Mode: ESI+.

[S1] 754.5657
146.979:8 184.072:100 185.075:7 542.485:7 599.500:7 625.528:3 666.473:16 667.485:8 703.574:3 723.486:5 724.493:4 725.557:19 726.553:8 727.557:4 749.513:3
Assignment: Ion formula probably C43H81NO7P+. A better scan would help confirm this. Retention time: 8.7 min.
Peaks: 184.072: C5H15NO4P+; 599.500: C39H67O4+

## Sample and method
Source given for the study: animalia
Mass spectrometer: maXis
Preparation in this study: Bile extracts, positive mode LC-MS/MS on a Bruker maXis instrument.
Method: positive mode LC-MS/MS, maXis
Material: bile
Project: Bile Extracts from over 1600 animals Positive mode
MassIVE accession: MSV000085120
